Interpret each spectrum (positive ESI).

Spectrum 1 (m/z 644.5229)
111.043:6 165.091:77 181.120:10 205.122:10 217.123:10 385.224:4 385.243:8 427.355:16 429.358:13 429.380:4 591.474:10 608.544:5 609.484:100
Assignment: Likely formula C40H66O5 ([M+NH4]+, ion C40H70NO5+). It comes off at 10.3 min.
Peak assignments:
609.484 C40H65O4+
429.358 C25H49O5+
427.355 C29H47O2+
217.123 C14H17O2+
205.122 C13H17O2+
165.091 C10H13O2+
111.043 C6H7O2+

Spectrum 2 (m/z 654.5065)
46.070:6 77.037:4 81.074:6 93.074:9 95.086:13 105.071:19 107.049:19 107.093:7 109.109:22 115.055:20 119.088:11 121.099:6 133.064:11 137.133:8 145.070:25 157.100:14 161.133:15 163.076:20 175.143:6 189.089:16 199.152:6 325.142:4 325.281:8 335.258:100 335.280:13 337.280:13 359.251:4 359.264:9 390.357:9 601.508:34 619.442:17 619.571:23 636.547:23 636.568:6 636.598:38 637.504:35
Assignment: Best ion formula, uncertain: C41H68NO5+. This scan alone may not settle the call. It comes off at 10.3 min.
Peak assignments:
637.504 C41H67NO4+•
601.508 C38H67NO4+•
390.357 C22H48NO4+
335.280 C18H39O5+
335.258 C21H35O3+
325.142 C20H21O4+
163.076 C10H11O2+
161.133 C12H17+
137.133 C10H17+
133.064 C9H9O+
115.055 C9H7+
107.049 C7H7O+
105.071 C8H9+
95.086 C7H11+

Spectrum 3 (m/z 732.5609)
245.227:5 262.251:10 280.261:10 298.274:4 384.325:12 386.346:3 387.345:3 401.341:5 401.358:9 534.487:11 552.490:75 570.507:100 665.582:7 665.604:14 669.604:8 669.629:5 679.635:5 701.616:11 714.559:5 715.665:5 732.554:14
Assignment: A weak lead: HexCer 34:1;O4, C40H77NO10, [M+H]+. It comes off at 10.3 min.
Peak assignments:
570.507 C34H68NO5+
552.490 C38H64O2+•
534.487 C34H64NO3+
401.341 C27H45O2+
384.325 C26H42NO+
298.274 C18H36NO2+
262.251 C18H32N+
245.227 C18H29+

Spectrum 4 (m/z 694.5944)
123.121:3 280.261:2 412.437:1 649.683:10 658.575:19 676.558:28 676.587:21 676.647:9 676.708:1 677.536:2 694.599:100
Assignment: Best ion formula, uncertain: C42H80NO6+. This scan alone may not settle the call. It comes off at 10.3 min.

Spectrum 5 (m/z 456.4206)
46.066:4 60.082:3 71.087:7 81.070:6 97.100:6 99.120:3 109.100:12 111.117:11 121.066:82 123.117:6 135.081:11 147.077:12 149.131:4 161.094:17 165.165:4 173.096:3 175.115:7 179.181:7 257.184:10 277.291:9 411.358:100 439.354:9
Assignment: Best ion formula, uncertain: C31H54NO+. This scan alone may not settle the call. It comes off at 10.4 min.

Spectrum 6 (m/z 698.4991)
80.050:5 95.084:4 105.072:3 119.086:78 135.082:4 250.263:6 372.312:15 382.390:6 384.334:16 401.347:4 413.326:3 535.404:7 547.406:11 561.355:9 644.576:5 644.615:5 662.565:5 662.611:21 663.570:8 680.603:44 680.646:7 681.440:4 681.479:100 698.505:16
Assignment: Best ion formula, uncertain: C42H68NO7+. This scan alone may not settle the call. It comes off at 10.3 min.

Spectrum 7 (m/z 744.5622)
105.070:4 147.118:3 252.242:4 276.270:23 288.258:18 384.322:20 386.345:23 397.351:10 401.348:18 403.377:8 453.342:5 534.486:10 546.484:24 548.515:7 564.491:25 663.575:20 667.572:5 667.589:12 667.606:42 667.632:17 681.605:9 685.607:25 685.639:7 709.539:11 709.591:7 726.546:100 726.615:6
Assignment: Best ion formula, uncertain: C41H78NO10+. This scan alone may not settle the call. It comes off at 10.3 min.

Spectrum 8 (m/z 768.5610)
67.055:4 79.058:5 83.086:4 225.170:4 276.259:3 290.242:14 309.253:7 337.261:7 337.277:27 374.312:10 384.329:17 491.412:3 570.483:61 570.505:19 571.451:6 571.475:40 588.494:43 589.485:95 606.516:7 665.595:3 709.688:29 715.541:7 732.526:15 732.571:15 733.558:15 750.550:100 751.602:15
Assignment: A weak lead: HexCer 37:4;O4, C43H77NO10, [M+H]+. It comes off at 10.3 min.
Peak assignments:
750.550 C43H76NO9+
589.485 C37H65O5+
570.505 C41H64N+
384.329 C26H42NO+
337.277 C24H35N+•
67.055 C5H7+

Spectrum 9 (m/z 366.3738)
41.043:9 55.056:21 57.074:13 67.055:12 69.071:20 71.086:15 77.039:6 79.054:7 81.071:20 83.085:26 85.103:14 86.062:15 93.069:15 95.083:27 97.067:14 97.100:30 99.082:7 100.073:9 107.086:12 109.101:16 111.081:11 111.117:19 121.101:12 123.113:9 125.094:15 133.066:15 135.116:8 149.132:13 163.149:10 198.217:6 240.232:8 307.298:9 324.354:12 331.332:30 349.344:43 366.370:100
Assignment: By mass alone: 163.149 C12H19+, 149.132 C11H17+, 121.101 C9H13+, 111.117 C8H15+, 109.101 C8H13+, 107.086 C8H11+, 99.082 C6H11O+, 83.085 C6H11+, 79.054 C6H7+, 77.039 C6H5+, 71.086 C5H11+, 69.071 C5H9+, 67.055 C5H7+. It comes off at 10.2 min.

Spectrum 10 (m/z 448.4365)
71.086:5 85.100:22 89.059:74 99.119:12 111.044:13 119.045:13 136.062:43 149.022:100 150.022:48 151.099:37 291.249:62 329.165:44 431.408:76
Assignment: Best ion formula, uncertain: C26H58NO4+. It comes off at 10.2 min.

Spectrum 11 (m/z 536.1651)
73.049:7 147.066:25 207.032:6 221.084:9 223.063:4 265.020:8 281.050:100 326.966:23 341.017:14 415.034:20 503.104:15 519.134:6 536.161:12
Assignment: Reads as siloxane background ion. It comes off at 10.5 min.

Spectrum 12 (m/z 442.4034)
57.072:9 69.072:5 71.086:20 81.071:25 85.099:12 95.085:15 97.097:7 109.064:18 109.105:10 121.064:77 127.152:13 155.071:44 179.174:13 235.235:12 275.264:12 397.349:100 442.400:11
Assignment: By mass alone: 155.071 C8H11O3+, 95.085 C7H11+, 81.071 C6H9+, 71.086 C5H11+. It comes off at 10.2 min.

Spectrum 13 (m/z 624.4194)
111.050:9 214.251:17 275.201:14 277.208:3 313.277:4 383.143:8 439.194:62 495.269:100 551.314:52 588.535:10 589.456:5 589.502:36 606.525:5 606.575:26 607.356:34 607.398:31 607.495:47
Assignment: Best ion formula, uncertain: C38H59NO4P+. Another ion of the same compound would help confirm this. It comes off at 10.3 min.

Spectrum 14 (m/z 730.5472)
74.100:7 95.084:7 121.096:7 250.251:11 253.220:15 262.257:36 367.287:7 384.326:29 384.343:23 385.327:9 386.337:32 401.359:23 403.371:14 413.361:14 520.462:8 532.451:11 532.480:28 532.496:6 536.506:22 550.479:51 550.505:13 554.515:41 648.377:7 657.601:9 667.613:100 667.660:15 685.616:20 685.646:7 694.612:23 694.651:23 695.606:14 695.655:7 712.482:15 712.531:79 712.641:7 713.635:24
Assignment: Best ion formula, uncertain: C40H76NO10+. This scan alone may not settle the call. It comes off at 10.2 min.

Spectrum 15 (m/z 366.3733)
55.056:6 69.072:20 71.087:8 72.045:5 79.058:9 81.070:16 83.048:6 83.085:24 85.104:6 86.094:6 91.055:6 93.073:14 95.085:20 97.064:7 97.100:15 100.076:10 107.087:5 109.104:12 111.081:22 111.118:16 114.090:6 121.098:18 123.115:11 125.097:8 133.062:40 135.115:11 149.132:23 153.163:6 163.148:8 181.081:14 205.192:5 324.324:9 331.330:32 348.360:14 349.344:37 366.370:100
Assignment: By mass alone: 163.148 C12H19+, 153.163 C11H21+, 125.097 C8H13O+, 111.118 C8H15+, 111.081 C7H11O+, 100.076 C5H10NO+, 95.085 C7H11+, 91.055 C7H7+, 83.085 C6H11+, 81.070 C6H9+, 72.045 C3H6NO+. It comes off at 10.2 min.

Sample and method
Source given for the study: unidentified soil organisms
MS platform: TripleTOF 5600
Sample: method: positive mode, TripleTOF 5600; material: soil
Dataset: Nitrogen deposition soil samples
Repository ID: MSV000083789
